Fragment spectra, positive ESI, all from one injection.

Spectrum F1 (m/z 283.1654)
20-100%	283.165 [precursor]
0-20%	266.138 [C14H20NO4+ (loss of NH3)] 250.071 249.087 208.061 195.065 [C10H11O4+ (loss of C4H12N2)] 188.071 [C11H10NO2+ (loss of C3H13NO2)] 183.113 [C9H15N2O2+] 170.042 101.060 [C5H9O2+] 86.097 [C5H12N+] 84.081 [C5H10N+] 83.060 [C4H7N2+] 55.055 [C4H7+]
Best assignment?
Tentative composition C14H23N2O4+. A better scan would help confirm this. Confidence 0.83. RT 0.7 min.

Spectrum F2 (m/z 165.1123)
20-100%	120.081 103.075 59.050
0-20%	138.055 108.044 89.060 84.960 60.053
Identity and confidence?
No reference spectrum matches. Formula: undetermined. By mass alone: 120.081 C8H10N+, 103.075 C5H11O2+, 89.060 C4H9O2+, 59.050 C3H7O+. Commonly read as 120.081 (phenylalanine immonium), 89.060 (polyethylene glycol unit), though other structures fit. RT 0.7 min.

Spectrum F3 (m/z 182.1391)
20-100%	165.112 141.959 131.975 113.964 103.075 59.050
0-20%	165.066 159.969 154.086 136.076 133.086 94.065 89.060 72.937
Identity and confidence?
The ion is C7H20NO4+. Much of the strong signal is not assigned to this ion. RT 0.7 min.

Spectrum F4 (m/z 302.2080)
20-100%	185.165 [C10H21N2O+] 86.097 [C5H12N+] 72.081 [C4H10N+]
0-20%	213.160 [C11H21N2O2+ (loss of C3H7NO2)] 189.124 [C8H17N2O3+] 186.169 159.113 [C7H15N2O2+] 158.118 [C8H16NO2+] 129.103 116.071 [C5H10NO2+] 102.091 [C5H12NO+] 87.100 84.081 [C5H10N+] 70.065 [C4H8N+]
What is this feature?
[M+H]+ of C14H27N3O4; a weak lead is Ile-Val-Ala, CCC(C)C(N)C(=O)NC(C(=O)NC(C)C(=O)O)C(C)C or something close to it. Confidence 0.50. RT 0.8 min.
Possible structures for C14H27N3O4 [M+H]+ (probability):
Ile-Val-Ala, CCC(C)C(N)C(=O)NC(C(=O)NC(C)C(=O)O)C(C)C 24%
Val-Ile-Ala, CCC(C)C(NC(=O)C(N)C(C)C)C(=O)NC(C)C(=O)O 4%
Leu-Val-Ala, CC(C)CC(N)C(=O)NC(C(=O)NC(C)C(=O)O)C(C)C 3%
none of these 69%

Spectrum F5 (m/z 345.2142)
20-100%	327.203 [C15H27N4O4+ (loss of H2O)] 210.124 [C10H16N3O2+] 200.140 [C9H18N3O2+] 183.113 [C9H15N2O2+] 182.129 [C9H16N3O+] 118.086 [C5H12NO2+] 116.071 [C5H10NO2+] 86.097 [C5H12N+] 72.081 [C4H10N+] 70.065 [C4H8N+]
0-20%	228.134 [C10H18N3O3+] 117.074 84.081 [C5H10N+] 83.061 [C4H7N2+]
What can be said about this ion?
[M+H]+ of C15H28N4O5; a weak lead is Gln-Val-Val, CC(C)C(NC(=O)C(NC(=O)C(N)CCC(N)=O)C(C)C)C(=O)O or something close to it. Confidence 0.51. RT 0.8 min.
Possible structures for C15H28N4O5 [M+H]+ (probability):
Gln-Val-Val, CC(C)C(NC(=O)C(NC(=O)C(N)CCC(N)=O)C(C)C)C(=O)O 39%
none of these 61%

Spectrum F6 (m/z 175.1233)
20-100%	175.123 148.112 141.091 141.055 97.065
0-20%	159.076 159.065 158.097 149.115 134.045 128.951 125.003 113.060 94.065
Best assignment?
Tentative composition C11H15N2+. A better scan would help confirm this. RT 0.8 min.

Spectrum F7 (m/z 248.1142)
20-100%	248.114 [precursor] 116.071 [C5H10NO2+]
0-20%	230.104 [C11H12N5O+ (loss of H2O)] 217.096 [C10H11N5O+•] 215.081 [C10H9N5O+•] 195.102 167.107 156.102 155.107 107.049 [C7H7O+] 104.053 85.065 [C5H9O+] 70.065 [C4H8N+] 56.050 [C3H6N+]
Which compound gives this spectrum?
C11H14N5O2+; most likely C11H13N5O2 as [M+H]+. No structure assigned. A better scan would help confirm this. Confidence 0.80. RT 0.8 min.

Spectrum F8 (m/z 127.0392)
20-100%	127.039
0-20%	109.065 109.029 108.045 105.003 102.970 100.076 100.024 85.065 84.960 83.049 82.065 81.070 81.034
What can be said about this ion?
Tentative composition C6H7O3+. A better scan would help confirm this. RT 0.8 min.

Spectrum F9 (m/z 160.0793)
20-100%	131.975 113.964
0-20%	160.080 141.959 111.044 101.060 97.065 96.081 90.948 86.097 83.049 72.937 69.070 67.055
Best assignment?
Tentative composition C7H14NOS+. This spectrum alone may not be enough to confirm it. Much of the strong signal is not assigned to this ion. RT 0.9 min.

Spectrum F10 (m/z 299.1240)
20-100%	264.087 [C13H14NO5+ (loss of H2O + NH3)] 222.076 [C11H12NO4+ (loss of C2H7NO2)] 183.113 [C9H15N2O2+] 116.071 [C5H10NO2+] 86.097 [C5H12N+] 70.065 [C4H8N+]
0-20%	246.076 [C13H12NO4+ (loss of 2 H2O + NH3)] 221.092 [C11H13N2O3+ (loss of C2H6O3)] 194.082 [C10H12NO3+] 187.108 [C8H15N2O3+] 157.134 90.055 [C3H8NO2+] 84.081 [C5H10N+] 72.081 [C4H10N+]
Annotation?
Tentative composition C13H19N2O6+. Confidence 0.74. RT 0.9 min.
Possible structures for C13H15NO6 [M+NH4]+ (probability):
O=C(O)CCc1cc(O)c2n(c1=O)C(C(=O)O)CCC2 16%
none of these 84%

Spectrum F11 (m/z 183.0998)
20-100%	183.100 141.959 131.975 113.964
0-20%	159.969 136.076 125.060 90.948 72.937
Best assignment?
Likely inorganic or metal-containing ion. Confidence 0.80. RT 0.9 min.

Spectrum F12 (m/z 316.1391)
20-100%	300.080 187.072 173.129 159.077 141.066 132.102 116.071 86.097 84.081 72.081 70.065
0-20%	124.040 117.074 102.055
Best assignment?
Tentative composition C14H22NO7+. A better scan would help confirm this. RT 0.9 min.

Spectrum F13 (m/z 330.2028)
20-100%	215.139 [C10H19N2O3+] 187.144 [C9H19N2O2+] 116.071 [C5H10NO2+] 86.097 [C5H12N+]
0-20%	217.118 [C9H17N2O4+] 155.082 [C7H11N2O2+] 152.107 [C9H14NO+] 142.123 [C8H16NO+] 132.102 [C6H14NO2+] 117.074 84.081 [C5H10N+] 74.060 [C3H8NO+] 72.081 [C4H10N+] 70.065 [C4H8N+]
What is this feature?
[M+H]+ of C15H27N3O5; a weak lead is Ile-Thr-Pro, CCC(C)C(N)C(=O)NC(C(=O)N1CCCC1C(=O)O)C(C)O or something close to it. Likely class: Carboxylic acids and derivatives. Confidence 0.50. RT 0.9 min.
Possible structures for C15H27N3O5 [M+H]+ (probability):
Ile-Thr-Pro, CCC(C)C(N)C(=O)NC(C(=O)N1CCCC1C(=O)O)C(C)O 9%
Leu-Thr-Pro, CC(C)CC(N)C(=O)NC(C(=O)N1CCCC1C(=O)O)C(C)O 7%
none of these 84%

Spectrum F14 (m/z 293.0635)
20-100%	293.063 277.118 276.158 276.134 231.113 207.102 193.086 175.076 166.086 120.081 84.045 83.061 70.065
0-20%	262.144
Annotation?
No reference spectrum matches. Formula: undetermined. By mass alone: 84.045 C4H6NO+, 83.061 C4H7N2+, 70.065 C4H8N+. Commonly read as 84.045 (glutamate or glutamine fragment), 70.065 (proline immonium), though other structures fit. RT 0.9 min.

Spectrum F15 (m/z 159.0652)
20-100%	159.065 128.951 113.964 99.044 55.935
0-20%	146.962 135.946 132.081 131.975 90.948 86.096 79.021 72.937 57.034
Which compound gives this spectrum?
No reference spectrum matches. Formula: undetermined. Losses from the precursor: C2H4O2 to 99.044. By mass alone: 99.044 C5H7O2+, 57.034 C3H5O+. RT 1.0 min.

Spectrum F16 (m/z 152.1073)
20-100%	152.107 [precursor] 135.092 59.050 [C3H7O+ (loss of C6H7N)]
0-20%	135.081 [C9H11O+ (loss of NH3)] 130.017 129.020 128.019 123.092 109.065 [C7H9O+ (loss of C2H5N)] 107.086 [C8H11+ (loss of CH3NO)] 107.049 [C7H7O+ (loss of C2H7N)] 100.024 95.049 [C6H7O+ (loss of C3H7N)] 79.054 [C6H7+ (loss of C3H7NO)]
What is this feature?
Tentative composition C9H14NO+. Confidence 0.65. RT 1.0 min.

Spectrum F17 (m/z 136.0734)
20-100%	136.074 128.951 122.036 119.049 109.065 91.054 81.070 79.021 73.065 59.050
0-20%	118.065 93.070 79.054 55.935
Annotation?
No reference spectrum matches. Formula: undetermined. By mass alone: 81.070 C6H9+, 73.065 C4H9O+, 59.050 C3H7O+. RT 1.0 min.

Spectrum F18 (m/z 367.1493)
20-100%	367.150 [precursor] 251.151 230.081 [C13H12NO3+] 229.097 [C13H13N2O2+] 223.156 188.071 [C11H10NO2+] 146.060 [C9H8NO+] 144.081 [C10H10N+] 116.071 [C5H10NO2+] 110.072
0-20%	247.108 [C13H15N2O3+] 132.081 [C9H10N+] 86.097 [C5H12N+] 70.065 [C4H8N+]
Which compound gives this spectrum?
[M+H]+ of C17H22N2O7; a weak lead is 1-beta-D-Glucopyranosyl-L-tryptophan, NC(Cc1cn(C2OC(CO)C(O)C(O)C2O)c2ccccc12)C(=O)O or something close to it. Confidence 0.63. RT 1.0 min.
Possible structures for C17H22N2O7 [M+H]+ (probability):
1-beta-D-Glucopyranosyl-L-tryptophan, NC(Cc1cn(C2OC(CO)C(O)C(O)C2O)c2ccccc12)C(=O)O 16%
Tryptophan 2-C-mannoside, NC(Cc1c(C2OC(CO)C(O)C(O)C2O)[nH]c2ccccc12)C(=O)O 4%
none of these 80%

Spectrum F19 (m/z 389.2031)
20-100%	389.203 [precursor] 149.024 [C8H5O3+] 132.102 [C6H14NO2+] 86.097 [C5H12N+] 72.081 [C4H10N+]
0-20%	241.082 [C10H13N2O5+] 195.077 [C9H11N2O3+] 188.071 [C11H10NO2+] 167.034 [C8H7O4+] 102.055 [C4H8NO2+] 84.081 [C5H10N+] 84.045 [C4H6NO+] 71.086 [C5H11+] 57.070 [C4H9+]
What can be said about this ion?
C16H29N4O7+; most likely C16H28N4O7 as [M+H]+. No structure assigned. Confidence 0.86. RT 1.1 min.

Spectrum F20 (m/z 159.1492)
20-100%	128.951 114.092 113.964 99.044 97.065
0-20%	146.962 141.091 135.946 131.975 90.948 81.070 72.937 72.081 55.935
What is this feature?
C8H19N2O+; most likely C8H18N2O as [M+H]+. No structure assigned. Much of the strong signal is not assigned to this ion. RT 1.1 min.

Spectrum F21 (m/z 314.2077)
20-100%	314.208 [precursor] 171.149 [C9H19N2O+] 116.071 [C5H10NO2+] 87.044 [C4H7O2+] 72.081 [C4H10N+] 70.065 [C4H8N+]
0-20%	299.070 235.072 215.139 [C10H19N2O3+ (loss of C5H9NO)] 207.077 199.145 [C10H19N2O2+] 189.066 86.096 [C5H12N+] 84.081 [C5H10N+]
Identity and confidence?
[M+H]+ of C15H27N3O4; a weak lead is Val-Val-Pro, CC(C)C(N)C(=O)NC(C(=O)N1CCCC1C(=O)O)C(C)C or something close to it. Confidence 0.57. RT 1.2 min.
Possible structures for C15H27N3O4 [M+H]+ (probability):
Val-Val-Pro, CC(C)C(N)C(=O)NC(C(=O)N1CCCC1C(=O)O)C(C)C 57%
none of these 43%

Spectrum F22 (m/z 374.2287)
20-100%	199.181 [C11H23N2O+] 86.097 [C5H12N+]
0-20%	261.144 [C11H21N2O5+] 227.176 [C12H23N2O2+] 211.145 200.184 148.061 [C5H10NO4+] 87.100 84.081 [C5H10N+]
Which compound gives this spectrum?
[M+H]+ of C17H31N3O6; a weak lead is Ile-Ile-Glu, CCC(C)C(N)C(=O)NC(C(=O)NC(CCC(=O)O)C(=O)O)C(C)CC or something close to it. Confidence 0.51. RT 1.2 min.
Possible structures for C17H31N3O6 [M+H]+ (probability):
Ile-Ile-Glu, CCC(C)C(N)C(=O)NC(C(=O)NC(CCC(=O)O)C(=O)O)C(C)CC 16%
Leu-Leu-Glu, CC(C)CC(N)C(=O)NC(CC(C)C)C(=O)NC(CCC(=O)O)C(=O)O 10%
Ile-Leu-Glu, CCC(C)C(N)C(=O)NC(CC(C)C)C(=O)NC(CCC(=O)O)C(=O)O 7%
Leu-Ile-Glu, CCC(C)C(NC(=O)C(N)CC(C)C)C(=O)NC(CCC(=O)O)C(=O)O 5%
none of these 62%

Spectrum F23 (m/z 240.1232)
20-100%	240.123 [precursor] 140.071 [C7H10NO2+]
0-20%	211.941 193.930 188.925 170.914 142.948 141.074 134.097 [C9H12N+] 101.060 [C5H9O2+] 99.044 [C5H7O2+] 84.044 [C4H6NO+] 83.049 [C5H7O+] 55.055 [C4H7+]
What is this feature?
Tentative composition C12H18NO4+. Confidence 0.83. RT 1.2 min.

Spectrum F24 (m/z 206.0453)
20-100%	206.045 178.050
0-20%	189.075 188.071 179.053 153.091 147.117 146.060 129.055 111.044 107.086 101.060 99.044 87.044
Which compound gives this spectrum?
The ion is C10H8NO4+. RT 1.2 min.

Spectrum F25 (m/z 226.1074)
20-100%	226.107 [precursor] 126.055 [C6H8NO2+] 101.060 [C5H9O2+] 55.055 [C4H7+]
0-20%	149.096 [C10H13O+ (loss of CH3NO3)] 127.059 123.081 [C8H11O+] 116.972 114.092 [C6H12NO+] 109.065 [C7H9O+] 95.049 [C6H7O+] 86.097 [C5H12N+] 83.049 [C5H7O+] 70.065 [C4H8N+]
Identity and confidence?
C11H16NO4+; most likely C11H15NO4 as [M+H]+. No structure assigned. Confidence 0.80. RT 1.2 min.
Possible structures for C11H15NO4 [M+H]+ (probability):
5-(3-hydroxy-2-methyl-4-oxo-1-pyridinyl)pentanoic acid, Cc1c(O)c(=O)ccn1CCCCC(=O)O 16%
none of these 84%

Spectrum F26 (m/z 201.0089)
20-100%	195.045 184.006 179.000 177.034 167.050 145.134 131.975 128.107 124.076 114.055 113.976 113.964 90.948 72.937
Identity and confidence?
Reads as iron adduct ion (FeC7H10N2Na+). Confidence 0.91. RT 1.2 min.

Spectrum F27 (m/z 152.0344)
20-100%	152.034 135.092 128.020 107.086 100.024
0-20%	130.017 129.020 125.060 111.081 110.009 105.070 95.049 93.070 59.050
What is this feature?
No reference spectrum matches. Formula: undetermined. RT 1.2 min.

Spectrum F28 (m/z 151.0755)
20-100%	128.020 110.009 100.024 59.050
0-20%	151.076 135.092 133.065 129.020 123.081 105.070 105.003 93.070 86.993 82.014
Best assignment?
The ion is C9H11O2+. Much of the strong signal is not assigned to this ion. RT 1.3 min.

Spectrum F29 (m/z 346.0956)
20-100%	346.096 [precursor] 287.022 [C11H11O7S+ (loss of C3H9N)] 205.050 [C11H9O4+] 199.181 104.107 [C5H14NO+] 86.096 [C5H12N+]
0-20%	288.025 269.012 [C11H9O6S+ (loss of C3H11NO)] 184.098 [C9H14NO3+] 163.039 [C9H7O3+] 87.044 [C4H7O2+] 84.081 [C5H10N+] 72.081 [C4H10N+] 70.066 [C4H8N+]
Which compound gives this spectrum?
Tentative composition C14H20NO7S+. Confidence 0.69. RT 1.3 min.
